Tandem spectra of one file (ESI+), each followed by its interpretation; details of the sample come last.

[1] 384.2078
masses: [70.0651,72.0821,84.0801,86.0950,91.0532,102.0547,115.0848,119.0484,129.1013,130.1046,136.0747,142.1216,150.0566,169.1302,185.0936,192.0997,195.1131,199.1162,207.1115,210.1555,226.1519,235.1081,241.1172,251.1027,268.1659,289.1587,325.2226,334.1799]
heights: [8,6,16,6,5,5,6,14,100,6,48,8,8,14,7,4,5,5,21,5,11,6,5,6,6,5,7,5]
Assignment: Candidate ion formulas, none certain: C22H27FN3O2+, score 0.19. Small ions: 115.0848 C5H11N2O+, 102.0547 C4H8NO2+, 86.0950 C5H12N+, 84.0801 C5H10N+, 72.0821 C4H10N+, 70.0651 C4H8N+. Retention 3.1 min.

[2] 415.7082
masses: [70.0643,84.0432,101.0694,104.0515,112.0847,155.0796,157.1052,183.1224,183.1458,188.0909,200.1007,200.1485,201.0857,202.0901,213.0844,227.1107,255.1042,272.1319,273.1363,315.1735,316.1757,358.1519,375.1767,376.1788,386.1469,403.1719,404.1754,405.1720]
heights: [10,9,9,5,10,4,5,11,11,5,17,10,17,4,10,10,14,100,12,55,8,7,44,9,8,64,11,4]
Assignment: Small ions: 101.0694 C4H9N2O+, 70.0643 C4H8N+. Retention 3.3 min.

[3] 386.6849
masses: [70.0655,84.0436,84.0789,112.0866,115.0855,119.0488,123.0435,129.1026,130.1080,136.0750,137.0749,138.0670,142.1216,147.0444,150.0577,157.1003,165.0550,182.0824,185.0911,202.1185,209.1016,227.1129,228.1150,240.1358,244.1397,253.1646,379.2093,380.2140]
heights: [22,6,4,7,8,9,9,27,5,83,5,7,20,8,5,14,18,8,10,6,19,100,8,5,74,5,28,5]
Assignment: Small ions: 115.0855 C5H11N2O+, 70.0655 C4H8N+. Retention 3.0 min.

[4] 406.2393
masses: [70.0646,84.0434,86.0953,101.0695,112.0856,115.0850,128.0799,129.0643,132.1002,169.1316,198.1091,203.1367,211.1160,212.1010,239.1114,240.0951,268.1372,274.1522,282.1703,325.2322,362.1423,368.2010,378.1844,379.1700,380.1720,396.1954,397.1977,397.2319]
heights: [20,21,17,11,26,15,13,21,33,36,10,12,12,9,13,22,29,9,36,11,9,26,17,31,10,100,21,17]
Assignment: Ion formula probably C18H33N5NaO4+. This ion alone may not settle the call. Retention 3.2 min.
Peak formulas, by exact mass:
  m/z 70.0646 C4H8N+
  m/z 86.0953 C5H12N+
  m/z 101.0695 C4H9N2O+
  m/z 115.0850 C5H11N2O+
  m/z 132.1002 C6H14NO2+
  m/z 198.1091 C8H17NNaO3+

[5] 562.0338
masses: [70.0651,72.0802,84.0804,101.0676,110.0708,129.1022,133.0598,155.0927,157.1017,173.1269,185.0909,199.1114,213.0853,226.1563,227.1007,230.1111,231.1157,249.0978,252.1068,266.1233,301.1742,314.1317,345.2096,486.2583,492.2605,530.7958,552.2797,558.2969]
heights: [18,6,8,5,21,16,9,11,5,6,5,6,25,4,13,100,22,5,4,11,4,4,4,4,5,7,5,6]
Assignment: Small ions: 84.0804 C5H10N+, 72.0802 C4H10N+, 70.0651 C4H8N+. Retention 3.2 min.

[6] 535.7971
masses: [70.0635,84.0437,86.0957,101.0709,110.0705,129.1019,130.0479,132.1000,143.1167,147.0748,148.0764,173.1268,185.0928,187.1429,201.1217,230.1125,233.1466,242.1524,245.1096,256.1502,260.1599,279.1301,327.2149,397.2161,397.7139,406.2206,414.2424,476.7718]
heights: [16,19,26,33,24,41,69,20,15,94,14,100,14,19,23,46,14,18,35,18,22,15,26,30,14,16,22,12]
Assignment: Small ions: 101.0709 C4H9N2O+, 86.0957 C5H12N+, 70.0635 C4H8N+. Retention 3.2 min.

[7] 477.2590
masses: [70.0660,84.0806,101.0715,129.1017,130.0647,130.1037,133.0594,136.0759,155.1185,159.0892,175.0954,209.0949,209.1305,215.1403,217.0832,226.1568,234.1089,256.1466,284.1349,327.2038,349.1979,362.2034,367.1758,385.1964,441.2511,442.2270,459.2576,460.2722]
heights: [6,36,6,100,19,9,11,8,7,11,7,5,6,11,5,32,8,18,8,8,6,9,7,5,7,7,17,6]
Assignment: Small ions: 101.0715 C4H9N2O+, 84.0806 C5H10N+, 70.0660 C4H8N+. Retention 2.9 min.

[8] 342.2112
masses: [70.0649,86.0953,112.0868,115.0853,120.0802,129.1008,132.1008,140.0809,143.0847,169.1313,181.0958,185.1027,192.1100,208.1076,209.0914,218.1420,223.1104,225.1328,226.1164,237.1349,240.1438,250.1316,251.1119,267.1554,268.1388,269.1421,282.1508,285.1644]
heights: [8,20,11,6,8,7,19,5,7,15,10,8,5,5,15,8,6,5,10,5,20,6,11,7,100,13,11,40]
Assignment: Small ions: 115.0853 C5H11N2O+, 86.0953 C5H12N+, 70.0649 C4H8N+. Retention 3.1 min.

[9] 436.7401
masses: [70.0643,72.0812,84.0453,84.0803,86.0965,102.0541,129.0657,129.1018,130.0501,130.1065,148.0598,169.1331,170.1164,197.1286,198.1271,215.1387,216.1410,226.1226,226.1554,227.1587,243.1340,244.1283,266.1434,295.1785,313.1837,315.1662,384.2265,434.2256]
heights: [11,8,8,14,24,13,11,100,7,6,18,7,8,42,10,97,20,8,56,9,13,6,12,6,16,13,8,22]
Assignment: Small ions: 102.0541 C4H8NO2+, 86.0965 C5H12N+, 84.0803 C5H10N+, 84.0453 C4H6NO+, 72.0812 C4H10N+, 70.0643 C4H8N+. Retention 2.9 min.

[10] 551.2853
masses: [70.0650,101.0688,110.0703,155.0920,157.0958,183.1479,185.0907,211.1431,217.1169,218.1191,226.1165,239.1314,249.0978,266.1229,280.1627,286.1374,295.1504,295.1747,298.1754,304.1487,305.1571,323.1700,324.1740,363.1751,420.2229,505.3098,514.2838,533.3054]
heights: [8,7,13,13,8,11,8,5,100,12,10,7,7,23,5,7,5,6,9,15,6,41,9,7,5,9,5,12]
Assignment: Candidate ion formulas, none certain: C33H40N2NaO4+, score 0.38. Small ions: 101.0688 C4H9N2O+, 70.0650 C4H8N+. Retention 3.1 min.

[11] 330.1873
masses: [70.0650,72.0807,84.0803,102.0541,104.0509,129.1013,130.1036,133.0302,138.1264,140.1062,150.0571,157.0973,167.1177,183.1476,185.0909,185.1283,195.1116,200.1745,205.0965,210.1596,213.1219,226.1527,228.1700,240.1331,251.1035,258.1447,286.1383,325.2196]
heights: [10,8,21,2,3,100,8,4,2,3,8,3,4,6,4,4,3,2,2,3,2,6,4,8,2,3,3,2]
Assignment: Small ions: 84.0803 C5H10N+, 72.0807 C4H10N+, 70.0650 C4H8N+. Retention 3.1 min.

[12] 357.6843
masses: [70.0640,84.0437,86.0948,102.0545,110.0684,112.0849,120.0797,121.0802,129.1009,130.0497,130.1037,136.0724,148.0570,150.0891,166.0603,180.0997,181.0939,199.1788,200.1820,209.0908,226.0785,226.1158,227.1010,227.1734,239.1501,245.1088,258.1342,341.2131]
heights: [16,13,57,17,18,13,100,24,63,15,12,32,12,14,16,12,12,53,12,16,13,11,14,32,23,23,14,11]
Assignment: Small ions: 102.0545 C4H8NO2+, 86.0948 C5H12N+, 70.0640 C4H8N+. Retention 3.2 min.

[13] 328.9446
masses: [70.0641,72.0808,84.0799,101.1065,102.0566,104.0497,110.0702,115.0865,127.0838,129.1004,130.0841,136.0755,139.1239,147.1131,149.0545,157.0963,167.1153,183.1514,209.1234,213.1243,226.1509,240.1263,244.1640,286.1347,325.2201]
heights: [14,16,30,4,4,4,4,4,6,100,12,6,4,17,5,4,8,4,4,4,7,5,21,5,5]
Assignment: Small ions: 84.0799 C5H10N+, 72.0808 C4H10N+, 70.0641 C4H8N+. Retention 3.2 min.

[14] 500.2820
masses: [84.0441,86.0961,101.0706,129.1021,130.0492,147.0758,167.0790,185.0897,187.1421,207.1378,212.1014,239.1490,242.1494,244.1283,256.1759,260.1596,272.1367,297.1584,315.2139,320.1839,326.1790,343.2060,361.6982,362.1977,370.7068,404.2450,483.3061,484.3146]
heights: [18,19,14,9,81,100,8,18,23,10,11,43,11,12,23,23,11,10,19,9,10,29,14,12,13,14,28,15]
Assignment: Small ions: 101.0706 C4H9N2O+, 86.0961 C5H12N+. Retention 3.0 min.

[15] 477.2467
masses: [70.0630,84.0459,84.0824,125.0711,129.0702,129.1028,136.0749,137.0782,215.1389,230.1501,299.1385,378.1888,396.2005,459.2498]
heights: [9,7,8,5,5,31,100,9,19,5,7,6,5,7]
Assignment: Small ions: 84.0459 C4H6NO+, 70.0630 C4H8N+. Retention 2.9 min.

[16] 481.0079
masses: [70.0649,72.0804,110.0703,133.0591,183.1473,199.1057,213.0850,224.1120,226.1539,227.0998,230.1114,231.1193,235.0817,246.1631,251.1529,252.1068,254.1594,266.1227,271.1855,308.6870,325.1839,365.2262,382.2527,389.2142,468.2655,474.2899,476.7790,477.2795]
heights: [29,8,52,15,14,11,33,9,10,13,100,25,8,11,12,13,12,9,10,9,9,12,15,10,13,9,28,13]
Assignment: Small ions: 72.0804 C4H10N+, 70.0649 C4H8N+. Retention 3.2 min.

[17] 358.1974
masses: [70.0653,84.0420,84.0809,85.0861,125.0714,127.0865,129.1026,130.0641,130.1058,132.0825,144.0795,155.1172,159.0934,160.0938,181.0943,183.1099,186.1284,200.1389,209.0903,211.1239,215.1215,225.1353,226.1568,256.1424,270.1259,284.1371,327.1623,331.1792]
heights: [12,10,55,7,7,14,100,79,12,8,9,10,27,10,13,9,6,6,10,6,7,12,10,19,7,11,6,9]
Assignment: Neutral losses: C8H13NO5 to 155.1172. Small ions: 84.0809 C5H10N+, 70.0653 C4H8N+. Retention 2.9 min.

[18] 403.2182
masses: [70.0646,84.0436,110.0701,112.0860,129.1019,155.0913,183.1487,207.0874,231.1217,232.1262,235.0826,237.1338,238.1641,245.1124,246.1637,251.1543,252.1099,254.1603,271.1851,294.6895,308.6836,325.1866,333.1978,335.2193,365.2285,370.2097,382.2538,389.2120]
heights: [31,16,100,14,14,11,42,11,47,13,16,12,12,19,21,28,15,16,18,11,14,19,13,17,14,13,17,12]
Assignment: Small ions: 70.0646 C4H8N+. Retention 3.1 min.

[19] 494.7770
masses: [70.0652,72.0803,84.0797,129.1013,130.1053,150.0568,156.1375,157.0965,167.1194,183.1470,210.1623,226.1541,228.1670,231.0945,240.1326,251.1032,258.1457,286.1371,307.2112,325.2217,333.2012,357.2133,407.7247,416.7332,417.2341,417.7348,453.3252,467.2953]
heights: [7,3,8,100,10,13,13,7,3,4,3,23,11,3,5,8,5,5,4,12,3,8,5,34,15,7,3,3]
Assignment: Small ions: 84.0797 C5H10N+, 70.0652 C4H8N+. Retention 3.1 min.

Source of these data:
Source given for the study: food metagenome
Acquired on: maXis
Run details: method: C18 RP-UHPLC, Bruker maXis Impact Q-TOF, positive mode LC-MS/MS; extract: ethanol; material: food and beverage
Data set: Global Foodomics dataset 3500
